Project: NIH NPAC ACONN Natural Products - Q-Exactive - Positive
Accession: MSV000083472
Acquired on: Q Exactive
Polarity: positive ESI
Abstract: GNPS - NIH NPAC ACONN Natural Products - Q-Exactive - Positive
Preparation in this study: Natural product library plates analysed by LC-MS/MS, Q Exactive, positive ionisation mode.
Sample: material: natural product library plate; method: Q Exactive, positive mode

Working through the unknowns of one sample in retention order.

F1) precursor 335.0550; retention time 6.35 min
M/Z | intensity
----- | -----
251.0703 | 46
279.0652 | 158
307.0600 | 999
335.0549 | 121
Ion formula probably C19H11O6+. Estimated probability 0.74.
Peak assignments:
- m/z 335.0549 precursor
- m/z 307.0600 C18H11O5+ (loss of CO)
- m/z 279.0652 C17H11O4+ (loss of C2O2)
- m/z 251.0703 C16H11O3+ (loss of C3O3)

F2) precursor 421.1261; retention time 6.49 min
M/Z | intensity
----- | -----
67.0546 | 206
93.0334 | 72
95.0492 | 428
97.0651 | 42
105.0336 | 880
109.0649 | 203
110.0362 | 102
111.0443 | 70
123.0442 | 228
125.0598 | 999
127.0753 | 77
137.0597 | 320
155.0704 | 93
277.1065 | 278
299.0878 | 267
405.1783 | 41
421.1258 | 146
Ion C22H22NaO7+, likely [M+Na]+ of C22H22O7; structure open. Class: Benzene and substituted derivatives. Estimated probability 0.77.
Ranked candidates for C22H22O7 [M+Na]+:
- 31% COC1C=C(COC(=O)c2ccccc2)C(O)C(OC(=O)c2ccccc2)C1O
- 5% COC1C(OC(=O)c2ccccc2)C=CC(O)C1(O)COC(=O)c1ccccc1
- 64% something else
Peak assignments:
- m/z 421.1258 precursor
- m/z 277.1065 C15H17O5+
- m/z 155.0704 C8H11O3+
- m/z 137.0597 C8H9O2+
- m/z 127.0753 C7H11O2+
- m/z 125.0598 C7H9O2+
- m/z 123.0442 C7H7O2+
- m/z 111.0443 C6H7O2+
- m/z 110.0362 C6H6O2+•
- m/z 109.0649 C7H9O+
- m/z 105.0336 C7H5O+
- m/z 97.0651 C6H9O+
- m/z 95.0492 C6H7O+
- m/z 93.0334 C6H5O+
- m/z 67.0546 C5H7+

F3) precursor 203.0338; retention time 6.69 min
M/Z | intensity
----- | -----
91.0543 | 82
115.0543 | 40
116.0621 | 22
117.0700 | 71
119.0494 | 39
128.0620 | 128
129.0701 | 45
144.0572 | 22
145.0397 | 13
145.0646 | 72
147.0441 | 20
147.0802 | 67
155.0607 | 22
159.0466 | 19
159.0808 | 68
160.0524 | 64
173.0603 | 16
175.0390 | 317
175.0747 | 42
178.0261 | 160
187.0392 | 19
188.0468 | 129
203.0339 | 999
The ion is C11H7O4+.
